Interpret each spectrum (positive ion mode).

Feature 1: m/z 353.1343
[215.107,31.0] C14H15O2+ loss of C2H6N2O5
[219.102,28.7] C13H15O3+ loss of C3H6N2O4
[229.087,32.9] C14H13O3+ loss of C2H8N2O4
[243.102,33.1] C15H15O3+ loss of CH6N2O4
[247.096,36.4] C14H15O4+ loss of C2H6N2O3
[257.080,25.9] C15H13O4+ loss of CH8N2O3
[275.090,32.6]
[275.141,30.6]
[289.105,53.6]
[289.143,26.4]
[307.115,41.1]
[317.100,34.0]
[317.136,33.0]
[321.112,58.1]
[321.145,57.1]
[335.113,62.3]
[335.160,46.5]
[353.135,100.0] precursor
Best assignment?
Tentative composition C16H21N2O7+. This spectrum alone may not be enough to confirm it. RT = 643 s

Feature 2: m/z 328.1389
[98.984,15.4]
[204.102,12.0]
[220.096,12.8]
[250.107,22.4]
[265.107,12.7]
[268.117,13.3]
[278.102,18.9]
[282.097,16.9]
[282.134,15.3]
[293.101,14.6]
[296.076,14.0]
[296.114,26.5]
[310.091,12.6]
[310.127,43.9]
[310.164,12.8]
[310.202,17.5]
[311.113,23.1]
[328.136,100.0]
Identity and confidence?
Mass differences fit NH3 to 311.113, H2O to 310.127, CH4O to 296.114, C2H6O to 282.097. RT = 605 s

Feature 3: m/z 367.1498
[201.091,15.3] C13H13O2+ loss of C4H10N2O5
[243.102,15.3] C15H15O3+ loss of C2H8N2O4
[257.117,16.6] C16H17O3+ loss of CH6N2O4
[275.091,13.4] C15H15O5+ loss of C2H8N2O2
[285.112,18.0]
[289.107,17.5] C16H17O5+ loss of CH6N2O2
[303.122,28.4]
[307.132,15.5]
[321.095,18.9]
[321.134,15.8]
[331.115,21.7]
[335.125,37.7]
[349.092,17.0]
[349.099,12.7]
[349.130,30.2]
[349.139,30.8] C17H21N2O6+ loss of H2O
[350.123,15.1] C17H20NO7+ loss of NH3
[367.150,100.0] precursor
Identity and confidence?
Tentative composition C17H23N2O7+. Another ion of the same compound would help confirm this. RT = 594 s

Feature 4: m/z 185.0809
[69.070,30.3] C5H9+ loss of C4H4O4
[81.070,32.2] C6H9+ loss of C3H4O4
[97.065,46.0] C6H9O+ loss of C3H4O3
[107.086,41.3] C8H11+ loss of CH2O4
[109.065,60.7] C7H9O+ loss of C2H4O3
[111.044,73.5] C6H7O2+ loss of C3H6O2
[121.101,46.2]
[123.117,97.0]
[125.060,93.1] C7H9O2+ loss of C2H4O2
[125.096,40.3]
[135.044,43.2] C8H7O2+ loss of CH6O2
[139.075,32.4] C8H11O2+ loss of CH2O2
[139.112,38.6]
[149.096,30.7]
[153.055,58.4] C8H9O3+ loss of CH4O
[167.107,76.6]
[172.006,100.0]
[185.081,29.1] precursor
Which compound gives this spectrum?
Ion formula C9H13O4+; adduct and structure open. RT = 633 s

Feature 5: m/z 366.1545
[120.081,5.6] C8H10N+
[177.102,5.5]
[180.102,10.1] C10H14NO2+ loss of C8H10O5
[274.107,14.3]
[285.112,6.2] C17H17O4+ loss of CH7NO3
[288.123,13.8] C16H18NO4+ loss of C2H6O3
[302.102,14.0]
[316.118,36.0] C17H18NO5+ loss of CH6O2
[320.112,7.9] C16H18NO6+ loss of C2H6O
[320.150,5.1] C17H22NO5+ loss of CH2O2
[330.134,6.3] C18H20NO5+ loss of 2 H2O
[334.093,5.1]
[334.128,32.4] C17H20NO6+ loss of CH4O
[348.107,10.4]
[348.143,16.0]
[348.178,7.3]
[348.218,6.1]
[366.155,100.0] precursor
What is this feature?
C18H24NO7+; most likely C18H23NO7 as [M+H]+. No structure assigned. RT = 650 s

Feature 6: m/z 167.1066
[79.054,10.8] C6H7+ loss of C4H8O2
[93.070,18.5] C7H9+ loss of C3H6O2
[97.028,10.3] C5H5O2+ loss of C5H10
[105.034,9.7] C7H5O+ loss of C3H10O
[107.049,9.6] C7H7O+ loss of C3H8O
[107.086,33.0] C8H11+ loss of C2H4O2
[109.065,12.8] C7H9O+ loss of C3H6O
[111.021,8.8]
[111.081,9.8] C7H11O+ loss of C3H4O
[121.065,14.1] C8H9O+ loss of C2H6O
[121.101,28.3] C9H13+ loss of CH2O2
[125.060,12.9] C7H9O2+ loss of C3H6
[139.075,24.6] C8H11O2+ loss of C2H4
[149.023,36.2]
[149.060,11.8]
[149.096,22.5] C10H13O+ loss of H2O
[149.133,12.9]
[167.107,100.0] precursor
Identity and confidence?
C10H15O2+; most likely C10H14O2 as [M+H]+. No structure assigned. RT = 587 s

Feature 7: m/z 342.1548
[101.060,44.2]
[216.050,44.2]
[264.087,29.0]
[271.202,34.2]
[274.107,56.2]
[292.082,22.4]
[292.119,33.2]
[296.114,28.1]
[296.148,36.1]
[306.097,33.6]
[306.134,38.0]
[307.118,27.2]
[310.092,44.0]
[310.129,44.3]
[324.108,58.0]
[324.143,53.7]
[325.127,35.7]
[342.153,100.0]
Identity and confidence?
Mass differences fit CH4O to 310.129, 2 H2O to 306.134, CH2O2 to 296.148, C2H6O to 296.114. Fragments with one fitting formula: 101.060 C5H9O2+. RT = 625 s

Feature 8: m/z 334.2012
[120.081,0.7] C8H10N+
[130.087,1.6] C6H12NO2+
[156.102,0.6] C8H14NO2+ loss of C11H14O2
[176.143,0.7] C12H18N+ loss of C7H10O4
[182.118,1.1] C10H16NO2+ loss of C9H12O2
[187.108,1.0]
[217.747,0.6]
[274.107,0.7]
[288.122,0.5]
[288.159,0.6] C17H22NO3+ loss of C2H6O
[288.196,1.3] C18H26NO2+ loss of CH2O2
[298.180,0.8] C19H24NO2+ loss of 2 H2O
[299.113,0.8]
[302.101,0.6]
[316.119,1.0]
[316.157,0.7]
[316.191,10.1] C19H26NO3+ loss of H2O
[334.201,100.0] precursor
Best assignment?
Tentatively Drotebanol, COc1ccc2c(c1OC)C13CCN(C)C(C2)C1(O)CCC(O)C3 (C19H27NO4, [M+H]+). RT = 594 s.
Chance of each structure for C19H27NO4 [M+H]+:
- Drotebanol, COc1ccc2c(c1OC)C13CCN(C)C(C2)C1(O)CCC(O)C3 50%
- C=C1CC(O)C2C(OC(=O)C2N2CCCCC2)C2C(C)C(=O)CC12 6%
- something else 44%

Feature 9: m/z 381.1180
[164.071,72.9]
[196.097,96.2]
[201.091,42.2] C13H13O2+ loss of C5H8O7
[229.086,38.6] C14H13O3+ loss of C4H8O6
[243.101,41.0] C15H15O3+ loss of C3H6O6
[271.097,39.5] C16H15O4+ loss of C2H6O5
[275.091,45.5] C15H15O5+ loss of C3H6O4
[289.105,44.8]
[299.091,38.3] C17H15O5+ loss of CH6O4
[303.084,43.0]
[317.099,54.0]
[317.135,47.7]
[335.109,50.2]
[345.095,47.9]
[349.101,35.5]
[349.142,81.0]
[363.109,100.0] C18H19O8+ loss of H2O
[363.152,55.2]
Identity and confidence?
Tentative composition C18H21O9+. RT = 589 s

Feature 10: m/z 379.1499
[213.091,10.1] C14H13O2+ loss of C4H10N2O5
[227.107,12.4] C15H15O2+ loss of C3H8N2O5
[241.123,9.0] C16H17O2+ loss of C2H6N2O5
[255.101,12.2] C16H15O3+ loss of C2H8N2O4
[269.116,10.0] C17H17O3+ loss of CH6N2O4
[273.111,12.6]
[287.126,11.5]
[297.112,12.5]
[301.107,9.4] C17H17O5+ loss of CH6N2O2
[315.121,19.1]
[333.095,12.7]
[333.134,21.6]
[343.115,11.7]
[347.126,32.0]
[347.163,16.9]
[361.093,11.0]
[361.130,24.9]
[379.150,100.0] precursor
Best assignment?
Tentative composition C18H23N2O7+. This spectrum alone may not be enough to confirm it. RT = 648 s

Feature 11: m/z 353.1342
[201.091,25.7] C13H13O2+ loss of C3H8N2O5
[229.086,29.7] C14H13O3+ loss of C2H8N2O4
[243.101,27.0] C15H15O3+ loss of CH6N2O4
[247.097,23.8] C14H15O4+ loss of C2H6N2O3
[257.081,22.8] C15H13O4+ loss of CH8N2O3
[261.112,29.0] C15H17O4+ loss of CH4N2O3
[271.096,27.1]
[275.090,28.3]
[289.106,39.0]
[289.142,23.7]
[307.118,27.3]
[317.102,27.2]
[317.137,23.0]
[321.111,48.1]
[321.145,36.4]
[335.112,38.1]
[335.126,26.5]
[353.134,100.0] precursor
Which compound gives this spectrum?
Tentative composition C16H21N2O7+. This spectrum alone may not be enough to confirm it. RT = 616 s

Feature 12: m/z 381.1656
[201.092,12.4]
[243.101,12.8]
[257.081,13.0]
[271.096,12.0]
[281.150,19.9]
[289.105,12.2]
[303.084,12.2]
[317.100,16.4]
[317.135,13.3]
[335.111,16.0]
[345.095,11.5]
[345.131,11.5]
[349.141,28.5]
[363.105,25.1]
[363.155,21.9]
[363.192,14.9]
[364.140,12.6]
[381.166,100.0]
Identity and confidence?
Mass differences fit NH3 to 364.140, H2O to 363.155. RT = 640 s

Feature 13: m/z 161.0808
[55.055,14.1] C4H7+ loss of C3H6O4
[59.049,3.2]
[73.065,13.2] C4H9O+ loss of C3H4O3
[83.049,14.6] C5H7O+ loss of C2H6O3
[87.044,8.2] C4H7O2+ loss of C3H6O2
[97.065,11.1] C6H9O+ loss of CH2O2 + H2O
[101.060,21.2] C5H9O2+ loss of C2H4O2
[105.070,4.8]
[111.044,65.8] C6H7O2+ loss of CH6O2
[115.075,100.0] C6H11O2+ loss of CH2O2
[119.086,3.5]
[129.055,74.4] C6H9O3+ loss of CH4O
[133.065,14.9]
[133.101,4.2]
[143.070,24.7] C7H11O3+ loss of H2O
[143.085,3.9]
[147.065,2.7]
[161.081,24.3] precursor
Identity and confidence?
[M+H]+ of C7H12O4; a weak lead is Methyl hexanedioate, COC(=O)CCCCC(=O)O or something close to it. RT = 636 s.
Chance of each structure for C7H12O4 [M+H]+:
- Methyl hexanedioate, COC(=O)CCCCC(=O)O 27%
- pimelic acid, O=C(O)CCCCCC(=O)O 7%
- something else 66%

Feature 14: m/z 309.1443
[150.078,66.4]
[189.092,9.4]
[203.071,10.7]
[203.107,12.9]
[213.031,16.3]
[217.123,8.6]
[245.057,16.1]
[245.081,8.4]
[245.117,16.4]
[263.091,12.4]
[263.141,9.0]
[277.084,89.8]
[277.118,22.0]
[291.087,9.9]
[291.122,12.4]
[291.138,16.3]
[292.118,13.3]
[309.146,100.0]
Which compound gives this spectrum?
Tentative composition C15H21N2O5+. This scan alone may not settle the call. RT = 610 s

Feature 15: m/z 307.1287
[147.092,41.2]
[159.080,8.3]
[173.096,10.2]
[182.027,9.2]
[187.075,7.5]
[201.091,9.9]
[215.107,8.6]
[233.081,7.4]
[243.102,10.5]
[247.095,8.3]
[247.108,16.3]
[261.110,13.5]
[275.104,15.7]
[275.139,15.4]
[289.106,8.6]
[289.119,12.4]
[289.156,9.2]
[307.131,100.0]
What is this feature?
Mass differences fit H2O to 289.119, CH4O to 275.104, C2H4O2 to 247.108. Fragments with one fitting formula: 147.092 C9H11N2+. RT = 661 s

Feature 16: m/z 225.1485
[99.044,100.0] C5H7O2+ loss of C8H14O
[107.086,37.5] C8H11+ loss of C5H10O3
[109.065,37.5] C7H9O+ loss of C6H12O2
[121.101,21.2] C9H13+ loss of C4H8O3
[123.055,19.9]
[123.081,45.8] C8H11O+ loss of C5H10O2
[149.096,47.7] C10H13O+ loss of C3H8O2
[165.055,19.4]
[165.091,22.2] C10H13O2+ loss of C3H8O
[165.128,26.1] C11H17O+ loss of C2H4O2
[167.107,62.2] C10H15O2+ loss of C3H6O
[179.070,17.2]
[179.107,18.6] C11H15O2+ loss of C2H6O
[183.138,72.6] C11H19O2+ loss of C2H2O
[193.097,17.4]
[207.101,30.9]
[207.138,19.7] C13H19O2+ loss of H2O
[225.148,91.4] precursor
Identity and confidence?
C13H21O3+; most likely C13H20O3 as [M+H]+. No structure assigned. RT = 589 s

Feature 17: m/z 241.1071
[101.107,16.5]
[121.065,7.6] C8H9O+ loss of C4H8O4
[121.101,6.6] C9H13+ loss of C3H4O5
[123.081,100.0] C8H11O+ loss of C4H6O4
[135.081,8.6] C9H11O+ loss of C3H6O4
[163.076,14.0] C10H11O2+ loss of C2H6O3
[163.112,9.6] C11H15O+ loss of CH2O4
[165.091,12.9] C10H13O2+ loss of C2H4O3
[177.091,8.1] C11H13O2+ loss of CH2O2 + H2O
[181.086,15.5] C10H13O3+ loss of C2H4O2
[191.070,6.6] C11H11O3+ loss of CH6O2
[195.102,10.7] C11H15O3+ loss of CH2O2
[205.123,13.1]
[209.065,8.7]
[209.081,9.8] C11H13O4+ loss of CH4O
[223.097,15.3] C12H15O4+ loss of H2O
[223.133,43.5]
[241.107,12.0] precursor
What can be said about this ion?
C12H17O5+; most likely C12H16O5 as [M+H]+. No structure assigned. RT = 636 s

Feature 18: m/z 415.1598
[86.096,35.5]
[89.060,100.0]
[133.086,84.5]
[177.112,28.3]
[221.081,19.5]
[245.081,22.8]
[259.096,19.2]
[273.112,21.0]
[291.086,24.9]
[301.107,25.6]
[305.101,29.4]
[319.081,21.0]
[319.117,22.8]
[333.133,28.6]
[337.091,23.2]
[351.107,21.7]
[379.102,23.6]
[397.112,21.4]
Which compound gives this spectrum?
Fragments with one fitting formula: 133.086 C6H13O3+, 89.060 C4H9O2+, 86.096 C5H12N+. Often a marker: 133.086 (polyethylene glycol unit), 89.060 (polyethylene glycol unit), 86.096 (leucine or isoleucine immonium); isomers are possible. RT = 656 s

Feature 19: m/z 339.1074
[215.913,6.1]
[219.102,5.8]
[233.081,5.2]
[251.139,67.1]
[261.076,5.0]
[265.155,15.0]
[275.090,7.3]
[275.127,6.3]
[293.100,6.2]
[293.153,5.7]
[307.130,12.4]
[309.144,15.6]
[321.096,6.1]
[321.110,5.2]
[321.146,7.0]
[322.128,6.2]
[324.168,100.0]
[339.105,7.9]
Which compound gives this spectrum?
Tentative composition C16H19O8+. RT = 603 s

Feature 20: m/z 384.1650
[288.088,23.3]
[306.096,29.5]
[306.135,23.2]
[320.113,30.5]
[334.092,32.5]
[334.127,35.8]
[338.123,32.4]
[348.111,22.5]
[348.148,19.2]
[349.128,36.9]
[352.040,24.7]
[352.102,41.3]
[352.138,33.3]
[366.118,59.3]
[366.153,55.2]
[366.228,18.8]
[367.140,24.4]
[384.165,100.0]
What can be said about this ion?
Ion formula C18H26NO8+; adduct and structure open. RT = 666 s

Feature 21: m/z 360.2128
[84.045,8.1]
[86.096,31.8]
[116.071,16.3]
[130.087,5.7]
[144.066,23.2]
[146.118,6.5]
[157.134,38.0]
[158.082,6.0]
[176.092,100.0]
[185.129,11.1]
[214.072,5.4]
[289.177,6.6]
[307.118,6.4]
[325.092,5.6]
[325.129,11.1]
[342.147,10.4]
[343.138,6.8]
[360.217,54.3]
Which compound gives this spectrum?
Mass differences fit C8H13NO5 to 157.134. Fragments with one fitting formula: 158.082 C7H12NO3+, 157.134 C8H17N2O+, 146.118 C7H16NO2+, 144.066 C6H10NO3+, 130.087 C6H12NO2+, 116.071 C5H10NO2+, 86.096 C5H12N+, 84.045 C4H6NO+. Often a marker: 86.096 (leucine or isoleucine immonium); isomers are possible. Candidate ion formulas, none certain: C16H30N3O6+ 0.42. RT = 613 s

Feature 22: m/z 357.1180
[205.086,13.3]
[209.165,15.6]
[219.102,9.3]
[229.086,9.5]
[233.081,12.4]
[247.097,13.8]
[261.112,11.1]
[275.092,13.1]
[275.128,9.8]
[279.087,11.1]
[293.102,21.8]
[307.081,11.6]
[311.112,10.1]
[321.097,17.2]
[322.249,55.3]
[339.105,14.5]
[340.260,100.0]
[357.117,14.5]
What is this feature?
C16H21O9+; most likely C16H20O9 as [M+H]+. No structure assigned. RT = 595 s

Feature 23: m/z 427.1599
[227.107,47.4] C15H15O2+
[243.102,45.8] C15H15O3+ loss of C5H12O7
[259.097,46.4] C15H15O4+ loss of C5H12O6
[271.097,51.0]
[289.106,64.8] C16H17O5+ loss of C4H10O5
[303.087,51.3]
[317.102,44.2] C17H17O6+ loss of C3H10O4
[331.117,58.6] C18H19O6+ loss of C2H8O4
[345.133,57.8] C19H21O6+ loss of CH6O4
[349.092,54.7] C17H17O8+ loss of C3H10O2
[359.113,43.5] C19H19O7+ loss of CH8O3
[363.106,66.4]
[377.086,61.0]
[381.116,65.5]
[391.102,70.2]
[391.135,61.8]
[409.112,100.0]
[409.154,73.4]
Identity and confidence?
C20H27O10+; most likely C20H26O10 as [M+H]+. No structure assigned. RT = 636 s

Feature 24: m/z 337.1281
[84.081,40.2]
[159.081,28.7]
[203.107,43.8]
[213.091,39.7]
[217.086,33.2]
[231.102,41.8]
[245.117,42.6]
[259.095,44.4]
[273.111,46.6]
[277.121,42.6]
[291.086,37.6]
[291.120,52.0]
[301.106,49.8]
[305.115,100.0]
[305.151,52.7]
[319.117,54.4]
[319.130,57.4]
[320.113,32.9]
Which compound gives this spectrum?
Mass differences fit H2O to 319.117, C2H6O to 291.086. Fragments with one fitting formula: 84.081 C5H10N+. Often a marker: 84.081 (lysine or pipecolate immonium); isomers are possible. RT = 632 s

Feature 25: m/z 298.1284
[162.092,23.2] C10H12NO+ loss of C4H8O5
[170.093,13.9]
[184.108,35.9]
[206.081,54.7] C11H12NO3+ loss of C3H8O3
[210.185,26.8]
[220.097,50.8] C12H14NO3+ loss of C2H6O3
[238.108,19.2] C12H16NO4+ loss of C2H4O2
[248.092,19.3] C13H14NO4+ loss of CH6O2
[248.140,13.7]
[252.123,17.2] C13H18NO4+ loss of CH2O2
[262.108,13.3] C14H16NO4+ loss of 2 H2O
[266.102,25.3] C13H16NO5+ loss of CH4O
[266.151,24.7]
[280.080,19.7]
[280.119,73.6]
[280.167,56.9]
[281.150,14.8]
[298.129,100.0] precursor
What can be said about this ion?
C14H20NO6+; most likely C14H19NO6 as [M+H]+. No structure assigned. RT = 587 s

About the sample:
Source given for the study: environmental samples
Material: algae extract 45% in marine DOM
Method: laboratory 24
Extract: PPL solid-phase extraction
Study: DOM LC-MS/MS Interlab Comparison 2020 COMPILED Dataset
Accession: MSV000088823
